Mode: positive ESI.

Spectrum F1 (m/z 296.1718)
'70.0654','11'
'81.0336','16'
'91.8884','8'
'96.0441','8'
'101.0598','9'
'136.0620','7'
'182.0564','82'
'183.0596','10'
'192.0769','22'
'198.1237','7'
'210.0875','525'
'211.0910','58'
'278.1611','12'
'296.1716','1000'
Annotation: No confident match or formula. Elutes at 76 s.

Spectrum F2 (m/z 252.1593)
'58.0656','52' "C3H8N+"
'72.0810','481' "C4H10N+"
'87.0442','141' "C4H7O2+"
'91.8874','44'
'91.8899','56'
'120.0809','169' "C8H10N+"
'124.0760','38' "C7H10NO+"
'152.0706','59' "C8H10NO2+"
'166.1229','160' "C10H16NO+ (C4H6O2 lost)"
'206.0811','221'
'206.1178','45' "C12H16NO2+ (C2H6O lost)"
'208.0975','55' "C11H14NO3+ (C3H8 lost)"
'234.1122','42'
'252.1593','1000' "C14H22NO3+ (precursor)"
Annotation: Ion C14H22NO3+, likely [M+H]+ of C14H21NO3; structure open. Estimated probability 0.76. Elutes at 77 s.

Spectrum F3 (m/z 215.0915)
'83.0493','200' "C5H7O+"
'107.0855','128' "C8H11+"
'109.0650','130' "C7H9O+"
'121.0650','356' "C8H9O+ (C2H6O4 lost)"
'135.0808','150' "C9H11O+ (CH4O4 lost)"
'137.0599','150' "C8H9O2+ (C2H6O3 lost)"
'141.0914','141' "C8H13O2+ (C2H2O3 lost)"
'151.0755','340' "C9H11O2+ (CH2O2 + H2O lost)"
'155.0703','1000' "C8H11O3+ (C2H4O2 lost)"
'156.1019','787'
'168.1021','140'
'169.0860','193' "C9H13O3+ (CH2O2 lost)"
'174.1125','312'
'197.0813','211' "C10H13O4+ (H2O lost)"
Annotation: Ion C10H15O5+, likely [M+H]+ of C10H14O5; structure open. Estimated probability 0.86. Elutes at 78 s.

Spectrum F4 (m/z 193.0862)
'58.0656','250'
'82.9333','264'
'89.0596','257'
'105.0700','261' "C8H9+ (C3H4O3 lost)"
'111.0442','225' "C6H7O2+ (C5H6O lost)"
'133.0650','328' "C9H9O+ (C2H4O2 lost)"
'135.0441','500' "C8H7O2+ (C3H6O lost)"
'141.9707','668'
'142.9785','369'
'149.0597','261' "C9H9O2+ (C2H4O lost)"
'165.0912','190' "C10H13O2+ (CO lost)"
'170.9732','1000'
'175.0755','801' "C11H11O2+ (H2O lost)"
'193.0865','387' "C11H13O3+ (precursor)"
Annotation: Tentative composition C11H13O3+. Estimated probability 0.83. Elutes at 81 s.

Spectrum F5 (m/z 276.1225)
'81.0337','133' "C5H5O+"
'107.0491','41' "C7H7O+"
'111.0443','72' "C6H7O2+"
'114.0663','73'
'116.1073','61'
'137.1640','45'
'163.0388','129' "C9H7O3+"
'197.8916','42'
'213.9230','164'
'217.0858','50' "C13H13O3+ (C2H5NO lost)"
'235.8708','49'
'253.8801','53'
'258.1121','285' "C15H16NO3+ (H2O lost)"
'276.1226','1000' "C15H18NO4+ (precursor)"
Annotation: Ion C15H18NO4+, likely [M+H]+ of C15H17NO4; structure open. Estimated probability 0.75. Elutes at 91 s.

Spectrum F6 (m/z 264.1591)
'72.0809','52' "C4H10N+"
'81.0337','58' "C5H5O+"
'108.1478','28'
'113.9673','29'
'120.0809','504' "C8H10N+"
'137.0599','68' "C8H9O2+"
'145.0110','31'
'195.1180','31'
'202.1235','32' "C13H16NO+ (C2H6O2 lost)"
'204.0657','498'
'205.0689','53'
'220.0973','42' "C12H14NO3+ (C3H8 lost)"
'220.1330','47' "C13H18NO2+ (C2H4O lost)"
'264.1593','1000' "C15H22NO3+ (precursor)"
Annotation: Ion C15H22NO3+, likely [M+H]+ of C15H21NO3; structure open. Estimated probability 0.83. Elutes at 93 s.

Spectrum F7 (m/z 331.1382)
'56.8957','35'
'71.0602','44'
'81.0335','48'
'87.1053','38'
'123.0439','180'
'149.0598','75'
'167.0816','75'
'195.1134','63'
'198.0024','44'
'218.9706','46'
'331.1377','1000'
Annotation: Tentative composition C15H23O8+. Elutes at 96 s.

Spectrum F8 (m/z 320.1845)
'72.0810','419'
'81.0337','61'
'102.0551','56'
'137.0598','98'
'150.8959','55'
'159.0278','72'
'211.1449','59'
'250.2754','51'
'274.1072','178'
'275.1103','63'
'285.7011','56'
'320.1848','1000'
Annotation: Low-mass fragments fit 102.0551 C4H8NO2+, 81.0337 C5H5O+, 72.0810 C4H10N+. Elutes at 97 s.

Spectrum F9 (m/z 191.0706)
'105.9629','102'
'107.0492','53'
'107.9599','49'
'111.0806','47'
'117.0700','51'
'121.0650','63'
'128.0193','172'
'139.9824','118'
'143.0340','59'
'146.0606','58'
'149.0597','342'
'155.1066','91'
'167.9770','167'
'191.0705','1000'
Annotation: Tentative composition C11H11O3+. This ion alone may not settle the call. Elutes at 104 s.

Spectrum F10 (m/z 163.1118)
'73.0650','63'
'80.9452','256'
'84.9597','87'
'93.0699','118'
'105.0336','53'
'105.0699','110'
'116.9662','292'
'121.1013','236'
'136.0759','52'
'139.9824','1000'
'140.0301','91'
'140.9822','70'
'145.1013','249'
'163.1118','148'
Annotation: Tentative composition C11H15O+. Some main peaks are unassigned, so the spectrum may be mixed. Elutes at 108 s.

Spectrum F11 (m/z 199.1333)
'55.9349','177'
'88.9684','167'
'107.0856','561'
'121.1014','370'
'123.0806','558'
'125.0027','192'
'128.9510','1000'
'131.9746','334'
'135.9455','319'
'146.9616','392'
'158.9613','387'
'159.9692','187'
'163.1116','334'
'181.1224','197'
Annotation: Tentative composition C11H19O3+. This spectrum alone may not be enough to confirm it. Some main peaks are unassigned, so the spectrum may be mixed. Elutes at 109 s.

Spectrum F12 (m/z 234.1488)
'101.0597','60' "C5H9O2+"
'104.0707','78' "C4H10NO2+"
'107.0857','98' "C8H11+"
'109.0761','179'
'110.0840','73'
'121.1016','68' "C9H13+"
'134.0603','107' "C8H8NO+"
'134.0965','243' "C9H12N+"
'163.1116','128' "C11H15O+ (C3H5NO lost)"
'181.1225','92' "C11H17O2+ (C3H3N lost)"
'193.9306','59'
'199.0969','70'
'218.0812','142'
'234.1489','1000' "C14H20NO2+ (precursor)"
Annotation: Tentative composition C14H20NO2+. Estimated probability 0.89. Elutes at 110 s.

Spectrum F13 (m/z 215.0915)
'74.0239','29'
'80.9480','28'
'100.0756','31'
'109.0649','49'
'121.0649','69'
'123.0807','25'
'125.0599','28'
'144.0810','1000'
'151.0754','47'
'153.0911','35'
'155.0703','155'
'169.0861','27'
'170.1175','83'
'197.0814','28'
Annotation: Composition C10H15O5+; not identified further. This scan alone may not settle the call. Some main peaks are unassigned, so the spectrum may be mixed. Elutes at 110 s.

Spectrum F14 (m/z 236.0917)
'55.9349','100'
'86.0965','108'
'90.9766','513'
'126.1278','84'
'134.0605','225' "C8H8NO+"
'172.0754','100' "C11H10NO+ (CH2O2 + H2O lost)"
'174.0553','236' "C10H8NO2+ (C2H6O2 lost)"
'183.9127','89'
'192.1019','105' "C11H14NO2+ (CO2 lost)"
'200.0712','107' "C12H10NO2+ (2 H2O lost)"
'213.9226','245'
'218.0813','382' "C12H12NO3+ (H2O lost)"
'219.1127','234'
'236.0917','1000' "C12H14NO4+ (precursor)"
Annotation: Tentative composition C12H14NO4+. Estimated probability 0.83. Elutes at 111 s.

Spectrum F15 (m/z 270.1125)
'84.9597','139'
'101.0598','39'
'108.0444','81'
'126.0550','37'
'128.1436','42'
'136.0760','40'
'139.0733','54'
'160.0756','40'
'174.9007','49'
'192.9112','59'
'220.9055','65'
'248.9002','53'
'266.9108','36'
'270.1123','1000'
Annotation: Tentative composition C16H16NO3+. This ion alone may not settle the call. Elutes at 111 s.

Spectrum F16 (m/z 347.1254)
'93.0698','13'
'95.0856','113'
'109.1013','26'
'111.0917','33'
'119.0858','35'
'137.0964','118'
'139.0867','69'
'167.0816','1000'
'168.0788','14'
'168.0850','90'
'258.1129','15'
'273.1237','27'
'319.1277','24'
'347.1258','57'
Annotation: Low-mass fragments fit 167.0816 C8H11N2O2+, 139.0867 C7H11N2O+, 137.0964 C9H13O+, 95.0856 C7H11+. Elutes at 113 s.

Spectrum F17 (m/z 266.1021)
'96.0444','107' "C5H6NO+"
'101.0597','61' "C5H9O2+"
'122.0598','59' "C7H8NO+"
'138.0553','53' "C7H8NO2+"
'146.0600','113' "C9H8NO+"
'178.0869','189' "C10H12NO2+ (C3H4O3 lost)"
'190.0863','55' "C11H12NO2+ (C2H4O3 lost)"
'206.0815','85' "C11H12NO3+ (C2H4O2 lost)"
'220.0970','118' "C12H14NO3+ (CH2O2 lost)"
'221.1283','325'
'222.1125','881' "C12H16NO3+ (CO2 lost)"
'223.1160','94'
'248.0913','148' "C13H14NO4+ (H2O lost)"
'266.1021','1000' "C13H16NO5+ (precursor)"
Annotation: Ion C13H16NO5+, likely [M+H]+ of C13H15NO5; structure open. Estimated probability 0.80. Elutes at 113 s.

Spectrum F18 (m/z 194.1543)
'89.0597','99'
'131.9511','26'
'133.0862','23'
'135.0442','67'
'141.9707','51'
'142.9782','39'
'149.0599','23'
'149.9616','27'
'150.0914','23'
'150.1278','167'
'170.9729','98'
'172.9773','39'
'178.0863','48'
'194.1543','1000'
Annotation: Tentative composition C12H20NO+. This spectrum alone may not be enough to confirm it. Elutes at 115 s.

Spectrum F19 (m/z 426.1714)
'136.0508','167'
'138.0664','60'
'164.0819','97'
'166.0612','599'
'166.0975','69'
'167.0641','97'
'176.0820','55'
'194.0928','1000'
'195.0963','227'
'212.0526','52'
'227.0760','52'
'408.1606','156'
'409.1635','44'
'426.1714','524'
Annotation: Losses from the precursor: H2O to 408.1606. Low-mass fragments fit 166.0975 C8H12N3O+, 138.0664 C6H8N3O+. Elutes at 117 s.

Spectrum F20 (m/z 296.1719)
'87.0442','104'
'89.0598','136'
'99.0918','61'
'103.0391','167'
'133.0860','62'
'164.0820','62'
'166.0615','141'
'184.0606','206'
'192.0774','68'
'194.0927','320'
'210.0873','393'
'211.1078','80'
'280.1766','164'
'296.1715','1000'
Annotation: Low-mass fragments fit 133.0860 C6H13O3+, 103.0391 C4H7O3+, 99.0918 C5H11N2+, 89.0598 C4H9O2+, 87.0442 C4H7O2+. Elutes at 118 s.

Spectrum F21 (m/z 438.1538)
'91.8885','63'
'136.0512','88' "C6H6N3O+"
'154.0612','116' "C6H8N3O2+"
'162.0663','82' "C8H8N3O+"
'164.0819','111' "C8H10N3O+"
'180.0405','729' "C7H6N3O3+"
'180.0770','240' "C8H10N3O2+"
'182.0926','117' "C8H12N3O2+"
'208.0719','977' "C9H10N3O3+"
'209.0756','99'
'225.0789','70' "C11H14ClN2O+"
'226.0820','317' "C9H12N3O4+"
'296.1160','115' "C14H19ClN3O2+"
'438.1537','1000' "C19H25ClN5O5+ (precursor)"
Annotation: Ion C19H25ClN5O5+, likely [M+H]+ of C19H24ClN5O5; structure open. Likely class: Diazinanes. Estimated probability 0.74. Elutes at 118 s.

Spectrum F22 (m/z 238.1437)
'89.0597','89'
'133.0863','34'
'163.0389','66'
'166.0863','110' "C9H12NO2+ (C4H8O lost)"
'175.0754','47' "C11H11O2+ (C2H9NO lost)"
'192.1021','37' "C11H14NO2+ (C2H6O lost)"
'194.0815','61' "C10H12NO3+ (C3H8 lost)"
'196.0607','34'
'210.1126','709' "C11H16NO3+ (C2H4 lost)"
'211.1161','101'
'220.0966','42'
'221.0804','71'
'222.0759','40'
'238.1436','1000' "C13H20NO3+ (precursor)"
Annotation: Tentative composition C13H20NO3+. Estimated probability 0.83. Elutes at 119 s.

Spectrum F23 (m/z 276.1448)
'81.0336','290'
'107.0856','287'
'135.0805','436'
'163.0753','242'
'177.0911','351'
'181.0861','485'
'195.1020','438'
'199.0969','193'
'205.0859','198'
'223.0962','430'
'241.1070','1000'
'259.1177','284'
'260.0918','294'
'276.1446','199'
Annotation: Losses from the precursor: NH3 to 259.1177, H2O + NH3 to 241.1070. Formula candidates: C12H22NO6+ (87% of fragment height). If C12H22NO6+: main product ions: 259.1177 C12H19O6+, 241.1070 C12H17O5+, 223.0962 C12H15O4+, 205.0859 C12H13O3+, 199.0969 C10H15O4+, 195.1020 C11H15O3+, 181.0861 C10H13O3+, 177.0911 C11H13O2+, 163.0753 C10H11O2+, 135.0805 C9H11O+, 107.0856 C8H11+, 81.0336 C5H5O+. Elutes at 120 s.

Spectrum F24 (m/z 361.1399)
'81.0336','74' "C5H5O+"
'90.9767','35'
'116.0707','27'
'139.0871','25'
'151.0390','47' "C8H7O3+"
'154.1230','31'
'167.0815','1000' "C8H11N2O2+"
'168.0849','59'
'181.0971','92' "C9H13N2O2+"
'219.1490','168'
'257.0798','28'
'272.1281','205' "C16H18NO3+ (C2H3NO3 lost)"
'327.0864','107'
'361.1384','44' "C18H21N2O6+ (precursor)"
Annotation: Tentative composition C18H21N2O6+. Estimated probability 0.65. Elutes at 120 s.

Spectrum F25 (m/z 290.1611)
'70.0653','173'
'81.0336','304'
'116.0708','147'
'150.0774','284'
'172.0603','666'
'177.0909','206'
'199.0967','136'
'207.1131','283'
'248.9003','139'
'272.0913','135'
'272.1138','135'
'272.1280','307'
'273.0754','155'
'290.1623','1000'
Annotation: Low-mass fragments fit 150.0774 C6H8N5+, 116.0708 C5H10NO2+, 81.0336 C5H5O+, 70.0653 C4H8N+. Elutes at 121 s.

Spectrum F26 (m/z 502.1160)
'78.0115','25'
'91.8888','26'
'164.0453','398' "C7H6N3O2+"
'164.0820','71' "C8H10N3O+"
'192.0770','1000' "C9H10N3O2+"
'193.0804','101'
'311.9198','23'
'327.8025','24'
'392.4511','26'
'404.1483','584' "C19H23ClN5O3+ (H2O4S lost)"
'405.1519','111'
'406.1454','127'
'422.1584','38'
'477.1216','26'
Annotation: Tentative composition C19H25ClN5O7S+. Estimated probability 0.53. Elutes at 122 s.
Ranked candidates for C19H24ClN5O7S [M+H]+: O=c1n(CCCN2CCN(c3ccc(O)c(Cl)c3)CC2)nc2n1C=CC(O)C2OS(=O)(=O)O (in silico), p=0.10; something else, p=0.90

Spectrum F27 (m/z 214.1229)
'88.0757','104' "C4H10NO+"
'96.0443','39' "C5H6NO+"
'121.0649','56' "C8H9O+ (C6H7N lost)"
'123.0803','56' "C8H11O+ (C6H5N lost)"
'125.0598','43'
'168.0809','83' "C12H10N+ (C2H6O lost)"
'168.1016','40'
'169.0764','39'
'169.0854','103'
'170.0962','105' "C12H12N+ (C2H4O lost)"
'170.1174','143'
'196.0970','55'
'197.0814','37'
'214.1227','1000' "C14H16NO+ (precursor)"
Annotation: Tentative composition C14H16NO+. This spectrum alone may not be enough to confirm it. Estimated probability 0.62. Elutes at 124 s.

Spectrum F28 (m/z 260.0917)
'81.0337','205' "C5H5O+"
'96.0445','82' "C5H6NO+"
'100.1122','222'
'101.0598','87' "C5H9O2+"
'107.0856','119' "C8H11+"
'109.0649','113' "C7H9O+"
'133.1014','123'
'135.0807','160' "C9H11O+"
'161.0961','138' "C11H13O+ (C3HNO3 lost)"
'179.1068','151'
'201.0663','90'
'225.1123','102'
'243.0764','141'
'260.0915','1000' "C14H14NO4+ (precursor)"
Annotation: Ion C14H14NO4+, likely [M+H]+ of C14H13NO4; structure open. Estimated probability 0.87. Elutes at 124 s.
Ranked candidates for C14H13NO4 [M+H]+: droxacin, CCn1cc(C(=O)O)c(=O)c2cc3c(cc21)CCO3, p=0.07; 1-(2,4-dioxo-1-adamantyl)pyrrole-2,5-dione, O=C1C2CC3CC1C(=O)C(N1C(=O)C=CC1=O)(C3)C2, p=0.03; something else, p=0.90

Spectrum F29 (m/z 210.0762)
'59.0496','77' "C3H7O+"
'81.0336','1000' "C5H5O+"
'84.0445','207' "C4H6NO+"
'114.0551','438' "C5H8NO2+ (C5H4O2 lost)"
'125.0711','80'
'142.0501','393' "C6H8NO3+ (C4H4O lost)"
'149.0600','70' "C9H9O2+ (CH3NO2 lost)"
'150.0914','321'
'165.1023','106'
'165.1388','52'
'168.1020','82'
'176.0709','86'
'192.1022','70'
'193.0977','65'
Annotation: [M+H]+ of C10H11NO4; best candidate, uncertain: 1-(furan-2-ylmethyl)-5-oxopyrrolidine-2-carboxylic acid, O=C(O)C1CCC(=O)N1Cc1ccco1. Estimated probability 0.62. Elutes at 125 s.
Ranked candidates for C10H11NO4 [M+H]+: 1-(furan-2-ylmethyl)-5-oxopyrrolidine-2-carboxylic acid, O=C(O)C1CCC(=O)N1Cc1ccco1, p=0.62; 1-(2-furylmethyl)-5-oxopyrrolidine-3-carboxylic acid, O=C(O)C1CC(=O)N(Cc2ccco2)C1, p=0.06; 5-oxo-1-(2H-pyran-2-yl)pyrrolidine-2-carboxylic acid, O=C(O)C1CCC(=O)N1C1C=CC=CO1, p=0.03; something else, p=0.29

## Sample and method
Sample origin: Homo sapiens
Acquired on: Q Exactive
Material: stool
Clinical group: schizophrenia
Method: positive mode, Q Exactive
Project: Schizophrenia and aging study
